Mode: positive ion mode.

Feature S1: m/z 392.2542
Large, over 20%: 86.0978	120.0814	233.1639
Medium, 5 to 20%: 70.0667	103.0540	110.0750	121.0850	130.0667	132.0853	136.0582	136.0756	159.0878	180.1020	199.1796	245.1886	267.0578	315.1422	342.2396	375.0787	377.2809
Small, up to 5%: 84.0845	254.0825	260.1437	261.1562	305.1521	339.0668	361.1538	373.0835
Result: Ion C21H34N3O4+, likely [M+H]+ of C21H33N3O4; structure open. This scan alone may not settle the call. Confidence 0.72. Observed at 4.2 min.
Structure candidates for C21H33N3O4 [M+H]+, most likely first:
- Leu-Phe-Leu, CC(C)CC(N)C(=O)NC(Cc1ccccc1)C(=O)NC(CC(C)C)C(=O)O: 7%
- Phe-Leu-Ile, CCC(C)C(NC(=O)C(CC(C)C)NC(=O)C(N)Cc1ccccc1)C(=O)O: 6%
- Ile-Phe-Ile, CCC(C)C(N)C(=O)NC(Cc1ccccc1)C(=O)NC(C(=O)O)C(C)CC: 4%
- Phe-Ile-Ile, CCC(C)C(NC(=O)C(NC(=O)C(N)Cc1ccccc1)C(C)CC)C(=O)O: 4%
- Leu-Leu-Phe, CC(C)CC(N)C(=O)NC(CC(C)C)C(=O)NC(Cc1ccccc1)C(=O)O: 4%
- something else: 75%
Fragment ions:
- 103.0540 C8H7+
- 130.0667 C9H8N+
- 136.0756 C8H10NO+
- 180.1020 C10H14NO2+
- 260.1437 C19H18N+
- 305.1521 C16H21N2O4+
- 342.2396 C17H32N3O4+

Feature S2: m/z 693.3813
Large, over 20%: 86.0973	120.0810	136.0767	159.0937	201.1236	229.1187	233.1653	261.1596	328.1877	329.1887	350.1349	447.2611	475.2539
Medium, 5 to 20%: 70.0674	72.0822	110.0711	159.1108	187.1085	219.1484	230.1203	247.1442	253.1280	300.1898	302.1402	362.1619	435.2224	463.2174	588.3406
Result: Ion C33H53N6O10+, likely [M+H]+ of C33H52N6O10; structure open. Confidence 0.87. Observed at 4.3 min.
Fragment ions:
- 86.0973 C5H12N+
- 110.0711 C5H8N3+
- 136.0767 C8H10NO+
- 187.1085 C8H15N2O3+
- 201.1236 C9H17N2O3+
- 229.1187 C10H17N2O4+
- 233.1653 C14H21N2O+
- 247.1442 C14H19N2O2+
- 300.1898 C9H26N5O6+
- 328.1877 C15H26N3O5+
- 463.2174 C17H31N6O9+
- 588.3406 C30H46N5O7+

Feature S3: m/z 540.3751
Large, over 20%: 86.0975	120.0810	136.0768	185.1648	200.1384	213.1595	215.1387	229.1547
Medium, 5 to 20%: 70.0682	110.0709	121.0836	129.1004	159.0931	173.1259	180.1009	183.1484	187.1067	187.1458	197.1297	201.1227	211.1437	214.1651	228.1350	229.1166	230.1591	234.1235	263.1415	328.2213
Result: Ion C27H50N5O6+, likely [M+H]+ of C27H49N5O6; structure open. Confidence 0.88. Observed at 4.3 min.
Fragment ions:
- 86.0975 C5H12N+
- 110.0709 C5H8N3+
- 136.0768 C8H10NO+
- 159.0931 C10H11N2+
- 185.1648 C10H21N2O+
- 187.1458 C9H19N2O2+
- 197.1297 C10H17N2O2+
- 211.1437 C9H17N5O+•
- 228.1350 C10H18N3O3+
- 229.1166 C5H17N4O6+
- 229.1547 C11H21N2O3+
- 234.1235 C12H16N3O2+
- 263.1415 C14H19N2O3+
- 328.2213 C11H30N5O6+

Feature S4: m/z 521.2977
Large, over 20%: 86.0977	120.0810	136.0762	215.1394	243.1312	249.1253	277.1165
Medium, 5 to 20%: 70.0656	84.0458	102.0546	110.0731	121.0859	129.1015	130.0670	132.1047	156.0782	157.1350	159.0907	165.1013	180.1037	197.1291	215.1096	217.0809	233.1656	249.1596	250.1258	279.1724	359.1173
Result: Ion C26H41N4O7+, likely [M+H]+ of C26H40N4O7; structure open. Confidence 0.87. Observed at 4.3 min.
Fragment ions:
- 70.0656 C4H8N+
- 86.0977 C5H12N+
- 102.0546 C4H8NO2+
- 136.0762 C8H10NO+
- 156.0782 C6H10N3O2+
- 157.1350 C8H17N2O+
- 180.1037 C10H14NO2+
- 197.1291 C10H17N2O2+
- 215.1394 C10H19N2O3+
- 233.1656 C14H21N2O+
- 243.1312 C6H19N4O6+
- 249.1253 C13H17N2O3+
- 249.1596 C14H21N2O2+
- 277.1165 C9H17N4O6+
- 279.1724 C15H23N2O3+

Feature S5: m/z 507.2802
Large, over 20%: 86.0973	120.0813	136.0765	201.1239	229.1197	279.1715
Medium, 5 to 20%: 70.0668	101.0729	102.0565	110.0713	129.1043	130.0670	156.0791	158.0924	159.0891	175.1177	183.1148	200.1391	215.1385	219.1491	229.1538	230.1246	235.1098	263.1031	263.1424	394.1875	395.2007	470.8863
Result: Tentative composition C25H39N4O7+. Confidence 0.52. Observed at 4.3 min.
Structure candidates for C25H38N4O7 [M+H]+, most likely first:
- CC(C)CC(NC(=O)C(NC(=O)C(N)CCC(=O)O)C(C)C)C(=O)NC(Cc1ccccc1)C(=O)O: 15%
- something else: 85%
Fragment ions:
- 86.0973 C5H12N+
- 110.0713 C5H8N3+
- 136.0765 C8H10NO+
- 158.0924 C6H12N3O2+
- 159.0891 C5H11N4O2+
- 200.1391 C9H18N3O2+
- 201.1239 C9H17N2O3+
- 219.1491 C13H19N2O+
- 229.1197 C10H17N2O4+
- 235.1098 C12H15N2O3+
- 263.1031 C13H15N2O4+
- 279.1715 C15H23N2O3+
- 394.1875 C20H28NO7+

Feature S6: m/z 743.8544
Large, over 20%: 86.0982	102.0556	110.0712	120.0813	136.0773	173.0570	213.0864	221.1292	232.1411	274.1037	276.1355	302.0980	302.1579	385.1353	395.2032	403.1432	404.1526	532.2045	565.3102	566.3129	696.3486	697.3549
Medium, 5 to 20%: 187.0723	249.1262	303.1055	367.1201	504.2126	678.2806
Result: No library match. No formula scored well. By mass alone: 110.0712 C5H8N3+, 102.0556 C4H8NO2+. Observed at 4.3 min.

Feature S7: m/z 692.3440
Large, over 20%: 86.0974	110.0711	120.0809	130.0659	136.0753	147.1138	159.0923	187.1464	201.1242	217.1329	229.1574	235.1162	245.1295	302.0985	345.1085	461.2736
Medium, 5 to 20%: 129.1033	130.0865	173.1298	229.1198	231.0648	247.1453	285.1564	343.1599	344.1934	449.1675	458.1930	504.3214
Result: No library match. No formula scored well. By mass alone: 159.0923 C10H11N2+, 130.0659 C9H8N+, 129.1033 C6H13N2O+, 110.0711 C5H8N3+, 86.0974 C5H12N+. Observed at 4.4 min.

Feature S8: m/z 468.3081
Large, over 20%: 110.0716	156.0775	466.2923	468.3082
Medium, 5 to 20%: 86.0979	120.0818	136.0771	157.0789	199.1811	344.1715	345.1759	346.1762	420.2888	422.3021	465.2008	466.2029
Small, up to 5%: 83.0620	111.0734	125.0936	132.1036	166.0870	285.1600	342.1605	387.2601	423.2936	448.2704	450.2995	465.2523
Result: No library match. Tentative formulas, best first: C24H42N3O6+ (62% of fragment height). If right, neutral C24H41N3O6, [M+H]+. Assuming C24H42N3O6+: fragment formulas: 422.3021 C23H40N3O4+, 420.2888 C23H38N3O4+, 199.1811 C11H23N2O+, 156.0775 C6H10N3O2+, 136.0771 C8H10NO+, 110.0716 C5H8N3+. Observed at 4.4 min.

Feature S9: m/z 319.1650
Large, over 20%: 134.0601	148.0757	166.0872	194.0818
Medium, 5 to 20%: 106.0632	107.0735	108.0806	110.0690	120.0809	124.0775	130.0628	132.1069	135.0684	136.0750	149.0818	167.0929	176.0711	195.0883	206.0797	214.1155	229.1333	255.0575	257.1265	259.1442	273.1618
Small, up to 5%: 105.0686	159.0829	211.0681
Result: Ion C17H23N2O4+, likely [M+H]+ of C17H22N2O4; structure open. Confidence 0.86. Observed at 4.4 min.
Fragment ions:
- 108.0806 C7H10N+
- 134.0601 C8H8NO+
- 135.0684 C8H9NO+•
- 148.0757 C9H10NO+
- 166.0872 C9H12NO2+
- 176.0711 C10H10NO2+
- 194.0818 C10H12NO3+
- 229.1333 C14H17N2O+
- 259.1442 C15H19N2O2+
- 273.1618 C16H21N2O2+

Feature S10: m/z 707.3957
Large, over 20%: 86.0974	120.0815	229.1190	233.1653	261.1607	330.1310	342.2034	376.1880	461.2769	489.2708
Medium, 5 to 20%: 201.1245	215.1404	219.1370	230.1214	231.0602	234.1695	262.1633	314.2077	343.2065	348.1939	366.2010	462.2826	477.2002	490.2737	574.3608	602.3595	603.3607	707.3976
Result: Ion C34H55N6O10+, likely [M+H]+ of C34H54N6O10; structure open. Confidence 0.88. Observed at 4.4 min.
Fragment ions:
- 86.0974 C5H12N+
- 201.1245 C9H17N2O3+
- 215.1404 C10H19N2O3+
- 219.1370 C10H15N6+
- 229.1190 C10H17N2O4+
- 233.1653 C14H21N2O+
- 261.1607 C15H21N2O2+
- 314.2077 C15H28N3O4+
- 342.2034 C16H28N3O5+
- 348.1939 C18H26N3O4+
- 366.2010 C13H28N5O7+
- 376.1880 C19H26N3O5+
- 477.2002 C22H29N4O8+
- 602.3595 C31H48N5O7+
- 707.3976 precursor

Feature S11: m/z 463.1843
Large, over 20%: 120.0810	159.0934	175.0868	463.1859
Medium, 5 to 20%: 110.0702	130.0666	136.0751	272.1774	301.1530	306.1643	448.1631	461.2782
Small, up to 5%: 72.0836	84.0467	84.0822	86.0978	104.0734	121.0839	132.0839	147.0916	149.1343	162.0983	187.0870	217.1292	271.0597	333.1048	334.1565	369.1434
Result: Likely Diferuloyl putrescine, COc1cc(C=CC(=O)NCCCCNC(=O)C=Cc2ccc(O)c(OC)c2)ccc1O (C24H28N2O6, [M+Na]+). Class: Cinnamic acids and derivatives. Another ion of the same compound would help confirm this. Confidence 0.89. Observed at 4.5 min.
Fragment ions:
- 130.0666 C9H8N+
- 147.0916 C9H11N2+
- 175.0868 C10H11N2O+
- 187.0870 C11H11N2O+
- 301.1530 C15H22N2NaO3+
- 306.1643 C21H22O2+•
- 369.1434 C18H22N2NaO5+
- 448.1631 C23H25N2NaO6+•
- 463.1859 precursor

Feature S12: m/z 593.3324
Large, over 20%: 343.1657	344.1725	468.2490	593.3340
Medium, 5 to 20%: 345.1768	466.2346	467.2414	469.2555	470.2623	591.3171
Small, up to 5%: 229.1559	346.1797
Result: Ion C33H45N4O6+, likely [M+H]+ of C33H44N4O6; structure open. Confidence 0.88. Observed at 4.6 min.
Structure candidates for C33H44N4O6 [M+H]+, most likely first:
- CCC1=C(C)C(=O)NC1CC1=NC(=Cc2[nH]c(CC3NC(=O)C(CC)C3C)c(C)c2CCC(=O)O)C(CCC(=O)O)=C1C (in silico): 12%
- CCC=C(C)C(Cc1[nH]c(C=C2N=C(CC3NC(=O)C(C)=C3CC)C(C)=C2CCC(=O)O)c(CCC(=O)O)c1C)NC=O: 4%
- something else: 84%
Fragment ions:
- 343.1657 C19H23N2O4+
- 466.2346 C26H32N3O5+
- 468.2490 C26H34N3O5+
- 593.3340 precursor

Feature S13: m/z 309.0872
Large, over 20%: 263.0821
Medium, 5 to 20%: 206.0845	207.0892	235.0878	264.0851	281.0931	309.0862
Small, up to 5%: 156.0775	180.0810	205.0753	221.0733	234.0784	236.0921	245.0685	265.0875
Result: Likely Flazin, O=C(O)c1cc2c([nH]c3ccccc32)c(-c2ccc(CO)o2)n1 (C17H12N2O4, [M+H]+). Confidence 0.81. Observed at 4.6 min.
Structure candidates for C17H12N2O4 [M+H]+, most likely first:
- Flazin, O=C(O)c1cc2c([nH]c3ccccc32)c(-c2ccc(CO)o2)n1: 81%
- something else: 19%
Fragment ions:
- 180.0810 C13H10N+
- 206.0845 C14H10N2+•
- 235.0878 C15H11N2O+
- 263.0821 C16H11N2O2+
- 281.0931 C16H13N2O3+
- 309.0862 precursor

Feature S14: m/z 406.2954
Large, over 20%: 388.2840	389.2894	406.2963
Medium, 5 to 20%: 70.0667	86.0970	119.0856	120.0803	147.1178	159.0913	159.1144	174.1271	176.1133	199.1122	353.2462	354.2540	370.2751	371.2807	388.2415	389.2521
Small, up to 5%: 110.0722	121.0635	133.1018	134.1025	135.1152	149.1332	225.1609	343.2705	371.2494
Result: Tentative composition C24H40NO4+. Confidence 0.56. Observed at 4.6 min.
Structure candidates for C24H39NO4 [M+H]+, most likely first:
- CC(CCC(=O)O)C1CCC2C3C(=NO)CC4CC(O)CCC4(C)C3CCC12C: 21%
- something else: 79%
Fragment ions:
- 86.0970 C5H12N+
- 119.0856 C9H11+
- 133.1018 C10H13+
- 147.1178 C11H15+
- 149.1332 C11H17+
- 199.1122 C14H15O+
- 370.2751 C24H36NO2+
- 388.2840 C24H38NO3+
- 406.2963 precursor

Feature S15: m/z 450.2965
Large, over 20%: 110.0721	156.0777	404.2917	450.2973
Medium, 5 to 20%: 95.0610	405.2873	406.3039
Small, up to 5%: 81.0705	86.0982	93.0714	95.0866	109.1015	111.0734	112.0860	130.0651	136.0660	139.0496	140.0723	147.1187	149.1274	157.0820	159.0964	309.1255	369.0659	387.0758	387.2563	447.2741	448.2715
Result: Ion C24H40N3O5+, likely [M+H]+ of C24H39N3O5; structure open. Confidence 0.79. Observed at 4.6 min.
Fragment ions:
- 81.0705 C6H9+
- 95.0610 C5H7N2+
- 95.0866 C7H11+
- 110.0721 C5H8N3+
- 130.0651 C9H8N+
- 156.0777 C6H10N3O2+
- 404.2917 C23H38N3O3+
- 450.2973 precursor

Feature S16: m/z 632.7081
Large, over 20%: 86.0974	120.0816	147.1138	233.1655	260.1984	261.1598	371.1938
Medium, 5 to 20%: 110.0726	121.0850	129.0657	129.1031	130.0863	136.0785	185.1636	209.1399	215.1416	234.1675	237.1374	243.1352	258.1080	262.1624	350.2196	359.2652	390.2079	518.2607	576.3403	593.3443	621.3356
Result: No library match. No formula scored well. By mass alone: 129.1031 C6H13N2O+, 129.0657 C5H9N2O2+, 86.0974 C5H12N+. Observed at 4.7 min.

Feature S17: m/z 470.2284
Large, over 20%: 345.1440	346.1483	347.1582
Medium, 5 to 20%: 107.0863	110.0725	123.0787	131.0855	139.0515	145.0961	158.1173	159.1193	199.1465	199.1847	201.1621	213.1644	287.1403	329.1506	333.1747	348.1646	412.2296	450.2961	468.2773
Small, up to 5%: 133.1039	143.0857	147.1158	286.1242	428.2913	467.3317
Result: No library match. No formula scored well. By mass alone: 131.0855 C10H11+, 107.0863 C8H11+. Observed at 4.8 min.

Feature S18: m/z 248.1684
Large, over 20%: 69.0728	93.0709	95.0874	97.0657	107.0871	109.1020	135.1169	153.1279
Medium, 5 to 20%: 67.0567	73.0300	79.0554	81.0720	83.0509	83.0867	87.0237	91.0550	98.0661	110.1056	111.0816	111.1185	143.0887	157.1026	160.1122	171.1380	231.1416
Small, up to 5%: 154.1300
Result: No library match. No formula scored well. By mass alone: 83.0867 C6H11+. Observed at 4.8 min.

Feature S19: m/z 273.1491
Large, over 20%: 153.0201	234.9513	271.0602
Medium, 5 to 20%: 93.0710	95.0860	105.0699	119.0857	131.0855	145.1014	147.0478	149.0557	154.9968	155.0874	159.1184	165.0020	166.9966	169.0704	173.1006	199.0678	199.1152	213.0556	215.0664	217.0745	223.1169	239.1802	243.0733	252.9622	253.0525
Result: Tentative composition C17H21O3+. Some main peaks are unassigned, so the spectrum may be mixed. Observed at 4.9 min.

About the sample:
Source: Mus musculus
Acquired on: maXis
Preparation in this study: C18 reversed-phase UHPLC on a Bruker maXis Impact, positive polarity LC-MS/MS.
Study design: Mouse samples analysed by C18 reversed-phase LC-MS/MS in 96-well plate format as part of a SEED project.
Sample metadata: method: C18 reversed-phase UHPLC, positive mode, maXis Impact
Title: SEED - select analysis files
Repository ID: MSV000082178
